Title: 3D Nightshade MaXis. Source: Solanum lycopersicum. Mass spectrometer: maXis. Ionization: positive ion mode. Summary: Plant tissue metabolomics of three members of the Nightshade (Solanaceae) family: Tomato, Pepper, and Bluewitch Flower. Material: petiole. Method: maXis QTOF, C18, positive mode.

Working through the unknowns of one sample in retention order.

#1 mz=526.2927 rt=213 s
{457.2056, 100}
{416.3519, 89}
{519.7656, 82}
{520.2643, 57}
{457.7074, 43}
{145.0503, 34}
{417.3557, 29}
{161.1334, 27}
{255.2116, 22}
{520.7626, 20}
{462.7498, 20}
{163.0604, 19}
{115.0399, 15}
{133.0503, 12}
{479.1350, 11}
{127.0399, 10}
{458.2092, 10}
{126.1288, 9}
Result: Small ions: 161.1334 C12H17+, 126.1288 C8H16N+.

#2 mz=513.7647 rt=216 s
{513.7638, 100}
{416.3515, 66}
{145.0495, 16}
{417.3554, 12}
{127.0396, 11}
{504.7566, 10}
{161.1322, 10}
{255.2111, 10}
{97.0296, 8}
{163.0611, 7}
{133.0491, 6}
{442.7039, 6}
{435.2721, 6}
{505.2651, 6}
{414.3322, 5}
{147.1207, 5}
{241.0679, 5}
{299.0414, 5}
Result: Small ions: 161.1322 C12H17+, 97.0296 C5H5O2+.

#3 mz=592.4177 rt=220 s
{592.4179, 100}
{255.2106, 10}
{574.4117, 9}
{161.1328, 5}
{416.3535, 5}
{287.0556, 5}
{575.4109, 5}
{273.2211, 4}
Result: Likely formula C34H57NO7 ([M+H]+, ion C34H58NO7+). This scan alone may not settle the call. Estimated probability 0.84.
Possible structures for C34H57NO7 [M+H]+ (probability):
CC1CCC2(OC3CC4C5CCC6CC(OC7OC(CO)C(O)C(O)C7O)CCC6(C)C5CCC4(C)C3C2C)N(C)C1 (in silico): 0.15
other: 0.85
Peaks:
161.1328: C12H17+
255.2106: C19H27+
273.2211: C19H29O+
416.3535: C27H46NO2+
574.4117: C34H56NO6+ loss of H2O
592.4179: precursor

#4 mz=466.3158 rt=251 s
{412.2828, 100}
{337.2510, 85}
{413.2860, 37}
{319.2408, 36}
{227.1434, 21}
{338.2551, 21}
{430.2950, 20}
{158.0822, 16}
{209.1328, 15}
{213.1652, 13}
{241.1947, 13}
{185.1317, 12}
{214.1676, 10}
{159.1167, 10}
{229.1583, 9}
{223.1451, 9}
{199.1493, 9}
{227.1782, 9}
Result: Likely glycocholic acid, CC(CCC(=O)NCC(=O)O)C1CCC2C3C(O)CC4CC(O)CCC4(C)C3CC(O)C12C (C26H43NO6, [M+H]+). Estimated probability 0.87.
Possible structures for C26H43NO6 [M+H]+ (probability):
glycocholic acid, CC(CCC(=O)NCC(=O)O)C1CCC2C3C(O)CC4CC(O)CCC4(C)C3CC(O)C12C: 0.87
other: 0.13
Peaks:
158.0822: C7H12NO3+ (*C(C)CCC(=O)NCC(=O)O)
159.1167: C12H15+
185.1317: C14H17+
199.1493: C15H19+
209.1328: C16H17+
213.1652: C16H21+
227.1434: C16H19O+
227.1782: C17H23+
229.1583: C16H21O+
241.1947: C18H25+
319.2408: C24H31+
337.2510: C24H33O+
412.2828: C26H38NO3+ loss of 3 H2O
430.2950: C26H40NO4+ loss of 2 H2O

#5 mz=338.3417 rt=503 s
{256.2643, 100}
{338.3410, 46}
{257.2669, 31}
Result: Likely N-cyclohexylhexadecanamide, CCCCCCCCCCCCCCCC(=O)NC1CCCCC1 or a close isomer (C22H43NO, [M+H]+). Estimated probability 0.74.
Possible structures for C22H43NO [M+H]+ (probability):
N-cyclohexylhexadecanamide, CCCCCCCCCCCCCCCC(=O)NC1CCCCC1: 0.74
other: 0.26
Peaks:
256.2643: C16H34NO+ loss of C6H10
338.3410: precursor

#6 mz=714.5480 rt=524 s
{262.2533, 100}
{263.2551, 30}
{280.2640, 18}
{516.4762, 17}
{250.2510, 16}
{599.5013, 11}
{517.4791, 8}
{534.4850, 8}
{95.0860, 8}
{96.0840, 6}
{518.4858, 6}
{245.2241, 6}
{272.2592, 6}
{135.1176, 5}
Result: A weak lead: HexCer 34:2;O3, C40H75NO9, [M+H]+. Estimated probability 0.51.
Peaks:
95.0860: C7H11+
135.1176: C10H15+
250.2510: C17H32N+
262.2533: C18H32N+
272.2592: C16H34NO2+
280.2640: C18H34NO+
516.4762: C34H62NO2+
534.4850: C34H64NO3+
599.5013: C39H67O4+

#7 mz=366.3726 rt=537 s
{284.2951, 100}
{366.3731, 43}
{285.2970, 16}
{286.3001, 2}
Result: Tentatively N-cyclohexyloctadecanamide, CCCCCCCCCCCCCCCCCC(=O)NC1CCCCC1 or a related isomer (C24H47NO, [M+H]+). Estimated probability 0.66.
Possible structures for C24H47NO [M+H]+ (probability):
N-cyclohexyloctadecanamide, CCCCCCCCCCCCCCCCCC(=O)NC1CCCCC1: 0.66
other: 0.34
Peaks:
284.2951: C18H38NO+ loss of C6H10
366.3731: precursor

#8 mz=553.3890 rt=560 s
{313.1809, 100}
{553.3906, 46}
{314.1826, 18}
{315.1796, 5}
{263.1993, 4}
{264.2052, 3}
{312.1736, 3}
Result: Likely formula C30H58O5S ([M+Na]+, ion C30H58NaO5S+). Estimated probability 0.71.
Possible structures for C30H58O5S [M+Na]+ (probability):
Didodecyl 3,3'-sulphinylbispropionate, CCCCCCCCCCCCOC(=O)CC[S+]([O-])CCC(=O)OCCCCCCCCCCCC: 0.37
other: 0.63

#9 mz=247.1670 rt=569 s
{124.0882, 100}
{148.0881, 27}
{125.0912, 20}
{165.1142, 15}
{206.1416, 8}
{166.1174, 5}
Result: Tentative composition C12H19N6+. Estimated probability 0.74.
Peaks:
124.0882: C6H10N3+
148.0881: C8H10N3+ loss of C4H9N3
165.1142: C8H13N4+ loss of C4H6N2
206.1416: C10H16N5+ loss of C2H3N
